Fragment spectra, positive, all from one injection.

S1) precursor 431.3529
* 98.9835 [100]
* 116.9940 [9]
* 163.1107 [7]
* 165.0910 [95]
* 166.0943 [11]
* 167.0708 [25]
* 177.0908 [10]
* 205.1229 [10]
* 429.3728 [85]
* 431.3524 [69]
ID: Best ion formula, uncertain: C28H47O3+. A better scan would help confirm this. Elutes at 9.3 min.

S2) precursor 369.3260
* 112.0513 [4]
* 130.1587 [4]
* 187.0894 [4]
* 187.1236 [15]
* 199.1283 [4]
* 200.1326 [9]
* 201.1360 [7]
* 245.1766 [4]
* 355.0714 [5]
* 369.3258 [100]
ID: Best ion formula, uncertain: C25H41N2+. A better scan would help confirm this. Elutes at 9.5 min.

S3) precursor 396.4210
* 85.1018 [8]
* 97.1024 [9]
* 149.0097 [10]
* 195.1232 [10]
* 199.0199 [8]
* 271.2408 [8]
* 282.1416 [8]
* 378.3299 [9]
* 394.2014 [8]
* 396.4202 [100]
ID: Best ion formula, uncertain: C26H54NO+. A better scan would help confirm this. Elutes at 9.5 min.

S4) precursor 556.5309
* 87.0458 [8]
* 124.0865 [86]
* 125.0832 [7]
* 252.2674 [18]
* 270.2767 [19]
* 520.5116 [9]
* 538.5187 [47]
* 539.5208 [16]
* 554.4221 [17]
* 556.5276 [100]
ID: The ion is C34H70NO4+. A better scan would help confirm this. Elutes at 9.4 min.

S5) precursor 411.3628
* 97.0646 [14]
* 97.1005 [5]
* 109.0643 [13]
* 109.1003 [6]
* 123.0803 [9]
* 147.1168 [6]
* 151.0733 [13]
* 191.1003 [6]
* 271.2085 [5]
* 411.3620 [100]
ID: Best ion formula, uncertain: C29H47O+. A better scan would help confirm this. Elutes at 9.5 min.

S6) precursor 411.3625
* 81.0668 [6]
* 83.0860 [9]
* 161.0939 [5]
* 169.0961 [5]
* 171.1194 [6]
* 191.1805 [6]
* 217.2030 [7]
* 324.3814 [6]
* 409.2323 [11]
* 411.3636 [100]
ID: The ion is C29H47O+. A better scan would help confirm this. Elutes at 9.8 min.

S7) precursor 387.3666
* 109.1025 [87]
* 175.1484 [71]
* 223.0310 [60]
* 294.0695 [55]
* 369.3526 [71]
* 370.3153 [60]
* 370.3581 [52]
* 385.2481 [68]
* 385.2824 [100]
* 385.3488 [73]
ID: Best ion formula, uncertain: C24H51OS+. A better scan would help confirm this. Elutes at 9.7 min.

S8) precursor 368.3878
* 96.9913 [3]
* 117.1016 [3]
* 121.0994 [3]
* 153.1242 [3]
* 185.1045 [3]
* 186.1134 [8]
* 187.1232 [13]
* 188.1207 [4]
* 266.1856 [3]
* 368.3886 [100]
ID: Best ion formula, uncertain: C24H50NO+. A better scan would help confirm this. Elutes at 9.6 min.

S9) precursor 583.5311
* 97.1026 [13]
* 123.1171 [10] = C9H15+
* 163.1495 [9]
* 265.2515 [41] = C18H33O+
* 266.2532 [13]
* 283.2636 [100] = C18H35O2+
* 284.2666 [32]
* 299.2598 [71]
* 300.2610 [13]
* 547.5090 [11] = C36H67O3+ loss of 2 H2O
ID: C36H71O5+; most likely C36H70O5 as [M+H]+. No structure assigned. Likely class: Fatty Acyls. A better scan would help confirm this. Confidence 0.91. Elutes at 9.6 min.
Candidates for C36H70O5 [M+H]+, with the chance of each: 12-(12-hydroxyoctadecanoyloxy)octadecanoic acid, CCCCCCC(O)CCCCCCCCCCC(=O)OC(CCCCCC)CCCCCCCCCCC(=O)O: 11%; 12-(7-hydroxyoctadecanoyloxy)octadecanoic acid, CCCCCCCCCCCC(O)CCCCCC(=O)OC(CCCCCC)CCCCCCCCCCC(=O)O: 5%; not listed: 84%

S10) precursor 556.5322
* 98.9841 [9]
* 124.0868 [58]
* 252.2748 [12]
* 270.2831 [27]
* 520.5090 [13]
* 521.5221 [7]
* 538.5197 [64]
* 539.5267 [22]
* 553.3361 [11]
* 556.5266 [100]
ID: The ion is C34H70NO4+. A better scan would help confirm this. Elutes at 9.4 min.

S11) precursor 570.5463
* 266.2506 [4]
* 266.2847 [15] = C18H36N+
* 267.2918 [7]
* 284.2934 [34]
* 302.3019 [4]
* 534.5226 [8] = C35H68NO2+ loss of 2 H2O
* 535.5191 [5]
* 552.5361 [38] = C35H70NO3+ loss of H2O
* 553.5378 [12]
* 570.5460 [100] = C35H72NO4+ precursor
ID: C35H72NO4+; most likely C35H71NO4 as [M+H]+. No structure assigned. Likely class: Sphingolipids. A better scan would help confirm this. Confidence 0.92. Elutes at 9.7 min.

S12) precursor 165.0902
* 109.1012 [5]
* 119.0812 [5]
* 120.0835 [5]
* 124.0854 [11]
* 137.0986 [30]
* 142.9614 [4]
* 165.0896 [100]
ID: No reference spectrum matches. No confident formula. By mass alone: 109.1012 C8H13+. Elutes at 9.3 min.

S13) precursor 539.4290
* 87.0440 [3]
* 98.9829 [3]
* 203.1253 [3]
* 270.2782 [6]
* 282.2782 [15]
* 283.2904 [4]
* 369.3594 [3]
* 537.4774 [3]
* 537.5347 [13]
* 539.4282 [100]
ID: Best ion formula, uncertain: C32H59O6+. The call may need more than this one scan. Elutes at 9.3 min.

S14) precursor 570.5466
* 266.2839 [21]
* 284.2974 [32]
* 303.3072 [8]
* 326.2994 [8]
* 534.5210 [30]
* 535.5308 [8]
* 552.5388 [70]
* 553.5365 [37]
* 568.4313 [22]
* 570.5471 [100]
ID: Best ion formula, uncertain: C35H72NO4+. Elutes at 9.7 min.

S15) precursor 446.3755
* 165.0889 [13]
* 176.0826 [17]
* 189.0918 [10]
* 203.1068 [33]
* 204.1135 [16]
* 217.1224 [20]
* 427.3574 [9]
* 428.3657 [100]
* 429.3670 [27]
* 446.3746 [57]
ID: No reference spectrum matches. Formula candidates: C25H53NO3P+, score 0.13. Losses from the precursor: H2O to 428.3657. Elutes at 9.3 min.

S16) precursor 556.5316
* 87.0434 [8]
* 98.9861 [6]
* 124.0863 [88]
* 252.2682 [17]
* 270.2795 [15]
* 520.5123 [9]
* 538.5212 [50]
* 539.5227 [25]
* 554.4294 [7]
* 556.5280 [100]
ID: The ion is C34H70NO4+. A better scan would help confirm this. Elutes at 9.4 min.

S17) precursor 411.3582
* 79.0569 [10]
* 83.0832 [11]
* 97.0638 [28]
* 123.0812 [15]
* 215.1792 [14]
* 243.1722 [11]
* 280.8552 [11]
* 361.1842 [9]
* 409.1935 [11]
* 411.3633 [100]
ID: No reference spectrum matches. No confident formula. Elutes at 9.8 min.

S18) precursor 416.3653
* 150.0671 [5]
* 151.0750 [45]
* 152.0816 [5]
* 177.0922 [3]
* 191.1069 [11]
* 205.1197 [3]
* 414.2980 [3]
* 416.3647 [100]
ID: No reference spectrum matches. Formula candidates: C24H51NO2P+, score 0.16. By mass alone: 152.0816 C7H10N3O+. Elutes at 9.5 min.

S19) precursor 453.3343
* 98.9832 [30] = H4O4P+
* 116.9949 [7]
* 187.0369 [87] = C4H12O6P+
* 188.0382 [7]
* 205.0468 [4]
* 435.3584 [6]
* 453.3337 [100] = C23H50O6P+ precursor
ID: Best ion formula, uncertain: C23H50O6P+. A better scan would help confirm this. Confidence 0.79. Elutes at 9.3 min.
Candidates for C23H49O6P [M+H]+, with the chance of each: 2,3-dihydroxypropyl icosyl hydrogen phosphate, CCCCCCCCCCCCCCCCCCCCOP(=O)(O)OCC(O)CO: 32%; CCC(CC)(CCCCO)CCCCOCCCCC(CC)(CC)COP(=O)(O)O: 3%; not listed: 65%

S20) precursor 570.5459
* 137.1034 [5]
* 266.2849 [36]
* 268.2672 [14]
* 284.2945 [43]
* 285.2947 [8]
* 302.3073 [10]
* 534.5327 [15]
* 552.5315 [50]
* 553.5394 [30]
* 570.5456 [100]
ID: The ion is C35H72NO4+. A better scan would help confirm this. Elutes at 9.7 min.

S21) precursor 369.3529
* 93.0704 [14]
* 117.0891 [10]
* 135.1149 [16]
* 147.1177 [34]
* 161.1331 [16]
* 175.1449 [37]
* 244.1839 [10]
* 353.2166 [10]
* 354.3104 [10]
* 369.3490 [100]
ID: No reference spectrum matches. No confident formula. Elutes at 9.7 min.

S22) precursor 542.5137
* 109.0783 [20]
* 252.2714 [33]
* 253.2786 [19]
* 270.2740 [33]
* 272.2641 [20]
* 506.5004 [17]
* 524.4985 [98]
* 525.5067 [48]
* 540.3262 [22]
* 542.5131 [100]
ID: The ion is C33H68NO4+. Elutes at 9.5 min.

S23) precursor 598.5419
* 87.0436 [22] = C4H7O2+
* 123.1168 [17] = C9H15+
* 186.1269 [15] = C13H16N+
* 203.1247 [12]
* 215.1432 [18] = C15H19O+
* 233.1697 [12]
* 264.2429 [10]
* 299.2577 [100] = C18H35O3+
* 300.2647 [22]
* 321.2478 [16]
ID: C36H72NO5+; most likely C36H68O5 as [M+NH4]+. No structure assigned. A better scan would help confirm this. Confidence 0.80. Elutes at 9.6 min.

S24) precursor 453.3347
* 98.9835 [18]
* 187.0367 [65] = C9H8NaO3+
* 188.0377 [7]
* 205.0473 [4]
* 267.1757 [4]
* 435.3535 [3]
* 453.3357 [100] = C28H46NaO3+ precursor
ID: Best ion formula, uncertain: C28H46NaO3+. Confidence 0.58. Elutes at 9.3 min.
Candidates for C28H46O3 [M+Na]+, with the chance of each: Cc1c(O)cc2c(c1C=O)OC(C)(CCCC(C)CCCC(C)CCCC(C)C)CC2: 11%; Cc1cc(O)c(C=O)c2c1OC(C)(CCCC(C)CCCC(C)CCCC(C)C)CC2: 10%; CC(=O)c1c(O)ccc2c1OC(C)(CCCC(C)CCCC(C)CCCC(C)C)CC2: 6%; CC(=O)c1cc2c(cc1O)OC(C)(CCCC(C)CCCC(C)CCCC(C)C)CC2: 4%; not listed: 69%

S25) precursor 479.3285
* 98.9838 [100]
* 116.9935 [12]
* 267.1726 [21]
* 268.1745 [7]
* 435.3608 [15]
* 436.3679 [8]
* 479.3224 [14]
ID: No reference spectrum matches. Formula candidates: C28H48O4P+, score 0.27. Elutes at 9.4 min.

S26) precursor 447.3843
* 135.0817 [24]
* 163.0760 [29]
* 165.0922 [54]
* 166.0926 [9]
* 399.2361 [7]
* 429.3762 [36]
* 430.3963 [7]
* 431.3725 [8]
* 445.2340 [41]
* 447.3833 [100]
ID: Best ion formula, uncertain: C29H51O3+. Elutes at 9.6 min.

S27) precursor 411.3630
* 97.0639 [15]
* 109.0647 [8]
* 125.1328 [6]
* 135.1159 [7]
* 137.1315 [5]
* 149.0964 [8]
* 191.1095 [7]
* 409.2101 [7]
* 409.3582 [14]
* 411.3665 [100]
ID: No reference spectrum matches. No confident formula. By mass alone: 149.0964 C10H13O+, 125.1328 C9H17+, 109.0647 C7H9O+. Elutes at 9.5 min.

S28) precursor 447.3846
* 98.9836 [6]
* 135.0791 [21]
* 163.0743 [18] = C10H11O2+
* 165.0912 [62] = C10H13O2+
* 166.0970 [8]
* 181.0841 [5]
* 429.3721 [47] = C29H49O2+ loss of H2O
* 430.3790 [15] = C29H50O2+•
* 445.2427 [56]
* 447.3820 [100] = C29H51O3+ precursor
ID: C29H51O3+; most likely C29H50O3 as [M+H]+. No structure assigned. A better scan would help confirm this. Confidence 0.74. Elutes at 9.6 min.
Candidates for C29H50O3 [M+H]+, with the chance of each: Tocopherylquinone, CC1=C(C)C(=O)C(CCC(C)(O)CCCC(C)CCCC(C)CCCC(C)C)=C(C)C1=O: 29%; Cc1c(O)c(C)c2c(c1CO)OC(C)(CCCC(C)CCCC(C)CCCC(C)C)CC2: 9%; 13-hydroxy-alpha-tocopherol, Cc1c(C)c2c(c(C)c1O)CCC(C)(CCCC(C)CCCC(C)CCCC(C)CO)O2: 5%; Cc1c(C)c2c(c(C)c1O)CCC(C)(CCCC(C)CC(O)CC(C)CCCC(C)C)O2: 5%; Cc1c(C)c2c(c(C)c1O)CCC(C)(CCCC(C)CCCC(C)CCCC(C)(C)O)O2: 3%; not listed: 49%

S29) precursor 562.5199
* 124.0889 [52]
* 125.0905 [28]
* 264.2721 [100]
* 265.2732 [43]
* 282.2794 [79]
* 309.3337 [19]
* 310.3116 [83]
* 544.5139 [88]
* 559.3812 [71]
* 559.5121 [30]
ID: Best ion formula, uncertain: C36H68NO3+. A better scan would help confirm this. Elutes at 9.6 min.

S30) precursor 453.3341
* 98.9836 [18]
* 187.0368 [71] = C9H8NaO3+
* 188.0406 [6]
* 205.0463 [6]
* 267.1687 [3]
* 435.3626 [4]
* 453.3332 [100] = C28H46NaO3+ precursor
ID: Best ion formula, uncertain: C28H46NaO3+. Confidence 0.58. Elutes at 9.3 min.
Candidates for C28H46O3 [M+Na]+, with the chance of each: Cc1c(O)cc2c(c1C=O)OC(C)(CCCC(C)CCCC(C)CCCC(C)C)CC2: 11%; Cc1cc(O)c(C=O)c2c1OC(C)(CCCC(C)CCCC(C)CCCC(C)C)CC2: 10%; CC(=O)c1c(O)ccc2c1OC(C)(CCCC(C)CCCC(C)CCCC(C)C)CC2: 6%; CC(=O)c1cc2c(cc1O)OC(C)(CCCC(C)CCCC(C)CCCC(C)C)CC2: 4%; not listed: 69%

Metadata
Organism or sample type: Homo sapiens
Mass spectrometer: maXis
Study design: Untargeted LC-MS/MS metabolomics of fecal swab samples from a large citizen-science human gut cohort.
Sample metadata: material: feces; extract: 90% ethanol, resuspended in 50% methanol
Project: AmericanGut3K dataset
